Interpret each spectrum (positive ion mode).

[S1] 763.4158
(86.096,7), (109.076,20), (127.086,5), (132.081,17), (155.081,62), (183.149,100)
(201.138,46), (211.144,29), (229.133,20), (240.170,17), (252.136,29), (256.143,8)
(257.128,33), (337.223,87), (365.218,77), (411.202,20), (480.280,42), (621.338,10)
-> Small ions: 155.081 C7H11N2O2+, 132.081 C9H10N+, 109.076 C6H9N2+, 86.096 C5H12N+. No confident formula. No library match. Retention 3.6 min.

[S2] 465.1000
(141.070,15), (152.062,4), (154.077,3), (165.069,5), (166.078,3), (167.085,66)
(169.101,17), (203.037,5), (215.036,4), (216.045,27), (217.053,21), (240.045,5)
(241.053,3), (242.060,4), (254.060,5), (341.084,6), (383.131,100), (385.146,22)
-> Small ions: 169.101 C13H13+, 141.070 C11H9+. No confident formula. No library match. Retention 3.7 min.

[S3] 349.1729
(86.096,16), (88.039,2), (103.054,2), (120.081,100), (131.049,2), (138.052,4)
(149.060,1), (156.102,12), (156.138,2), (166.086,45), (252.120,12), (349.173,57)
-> Small ions: 120.081 C8H10N+, 86.096 C5H12N+. Often a marker: 120.081 (phenylalanine immonium), 86.096 (leucine or isoleucine immonium); isomers are possible. Candidate ion formulas, none certain: C16H26N2NaO5+, score 0.08. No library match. Retention 3.7 min.

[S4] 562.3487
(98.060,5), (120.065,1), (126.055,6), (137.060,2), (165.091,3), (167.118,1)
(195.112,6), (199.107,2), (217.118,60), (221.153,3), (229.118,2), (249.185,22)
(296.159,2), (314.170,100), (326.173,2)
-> Candidate ion formulas, none certain: C30H48N3O7+, score 0.36. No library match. Retention 3.7 min.

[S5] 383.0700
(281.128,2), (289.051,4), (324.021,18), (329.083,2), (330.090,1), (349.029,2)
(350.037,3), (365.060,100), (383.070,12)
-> Mass differences fit H2O to 365.060. Candidate ion formulas, none certain: C21H17Cl2N2O+, score 0.21. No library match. Retention 3.8 min.

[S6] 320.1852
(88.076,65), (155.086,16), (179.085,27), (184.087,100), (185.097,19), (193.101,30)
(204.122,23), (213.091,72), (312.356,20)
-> Small ions: 155.086 C12H11+, 88.076 C4H10NO+. No confident formula. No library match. Retention 3.8 min.

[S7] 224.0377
(80.049,2), (86.990,3), (105.000,3), (113.964,2), (120.044,56) = C7H6NO+, (122.060,2)
(136.112,4), (141.958,2), (150.037,2), (155.974,1), (159.968,2), (178.032,39) = C9H8NOS+
(178.122,3), (182.117,2), (206.027,100) = C10H8NO2S+, (224.037,71) = precursor
-> [M+H]+ of C10H9NO3S; best candidate, uncertain: Dihydroaeruginoic acid, O=C(O)C1CSC(c2ccccc2O)=N1. Retention 3.8 min.
Ranked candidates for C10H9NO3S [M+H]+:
Dihydroaeruginoic acid, O=C(O)C1CSC(c2ccccc2O)=N1 (0.63)
other (0.37)

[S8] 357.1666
(80.081,2), (115.036,100) = C3H8NaO3+, (170.855,2), (183.047,4), (258.114,2), (265.119,38) = C16H18NaO2+
(268.146,3), (281.170,2), (306.316,2), (334.762,2), (357.167,70) = precursor
-> Best ion formula, uncertain: C19H26NaO5+. Retention 3.8 min.

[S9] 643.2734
(87.044,3) = C4H7O2+, (89.060,2), (138.052,4) = C5H9NNaO2+, (188.068,9) = C9H11NNaO2+, (198.052,3) = C10H9NNaO2+, (232.052,2)
(236.071,5) = C15H10NO2+, (256.097,3) = C15H14NO3+, (285.120,18), (369.031,14) = C15H10N2NaO8+, (371.136,3), (382.174,13) = C19H25N3NaO4+
(399.152,16), (500.213,11), (546.216,18), (589.090,3), (643.273,100) = precursor
-> Likely formula C33H40N4O8 ([M+Na]+, ion C33H40N4NaO8+). Class: Carboxylic acids and derivatives. This ion alone may not settle the call. Retention 3.9 min.

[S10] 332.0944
(91.910,1), (130.065,1) = C9H8N+, (179.060,1) = C12H7N2+, (180.068,3) = C12H8N2+•, (203.036,1), (213.091,11)
(215.037,21) = C12H8ClN2+, (276.034,1), (332.094,100) = precursor
-> Likely formula C20H14ClN3 ([M+H]+, ion C20H15ClN3+). Retention 3.9 min.
Ranked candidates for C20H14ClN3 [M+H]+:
Clc1ccc2c(c1)[nH]c1c(Cc3c[nH]c4ccccc34)nccc12 (in silico) (0.09)
Clc1ccc2[nH]c3c(Cc4c[nH]c5ccccc45)nccc3c2c1 (in silico) (0.09)
5-chloro-3-[4-(1H-indol-3-yl)-1H-pyrrol-3-yl]-1H-indole, Clc1ccc2[nH]cc(-c3c[nH]cc3-c3c[nH]c4ccccc34)c2c1 (0.03)
other (0.79)

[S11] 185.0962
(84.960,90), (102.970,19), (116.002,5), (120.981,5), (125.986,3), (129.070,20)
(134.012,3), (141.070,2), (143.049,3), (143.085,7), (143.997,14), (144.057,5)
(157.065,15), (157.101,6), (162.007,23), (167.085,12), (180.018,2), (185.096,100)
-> Composition C13H13O+; not identified further. Retention 3.9 min.

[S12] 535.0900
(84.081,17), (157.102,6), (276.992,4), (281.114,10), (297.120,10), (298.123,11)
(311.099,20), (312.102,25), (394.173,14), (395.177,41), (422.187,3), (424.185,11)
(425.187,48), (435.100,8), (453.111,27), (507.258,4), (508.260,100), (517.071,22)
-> Small ions: 157.102 C12H13+, 84.081 C5H10N+. Often a marker: 84.081 (lysine or pipecolate immonium); isomers are possible. No confident formula. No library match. Retention 3.9 min.

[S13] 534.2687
(84.081,16) = C5H10N+, (90.017,3), (94.117,3), (116.070,5) = C5H10NO2+, (132.081,4), (135.917,3)
(192.101,3), (201.139,6) = C13H17N2+, (274.911,3), (297.120,14), (311.099,30) = C15H16N2NaO4+, (324.897,3)
(394.173,44) = C20H25N3NaO4+, (421.182,4) = C21H26N4NaO4+, (424.183,39) = C21H27N3NaO5+, (446.189,3), (507.257,100) = C26H36N4NaO5+, (534.268,59) = precursor
-> Likely formula C27H37N5O5 ([M+Na]+, ion C27H37N5NaO5+). This ion alone may not settle the call. Retention 3.9 min.

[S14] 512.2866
(109.076,47) = C6H9N2+, (124.889,3), (132.081,17) = C9H10N+, (139.890,3), (144.881,3), (183.149,4)
(199.990,3), (201.138,26) = C13H17N2+, (229.154,100) = C11H21N2O3+, (256.143,6) = C15H18N3O+, (257.130,22), (333.775,3)
(485.275,4), (505.843,4)
-> Likely formula C27H37N5O5 ([M+H]+, ion C27H38N5O5+). Retention 3.9 min.

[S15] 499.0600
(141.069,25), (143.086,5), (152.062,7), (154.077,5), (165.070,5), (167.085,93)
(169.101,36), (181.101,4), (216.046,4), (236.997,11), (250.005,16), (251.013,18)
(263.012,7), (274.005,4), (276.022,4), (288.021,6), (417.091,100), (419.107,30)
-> Small ions: 169.101 C13H13+, 141.069 C11H9+. No confident formula. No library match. Retention 3.9 min.

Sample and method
Species: Pseudomonas
Mass spectrometer: Q Exactive
Preparation in this study: Crude Pseudomonas extract fractionated by SPE (20-100%) and numbered chromatographic fractions; LC-MS/MS on a Q Exactive.
Data set: Fractions Pseudomonas
MassIVE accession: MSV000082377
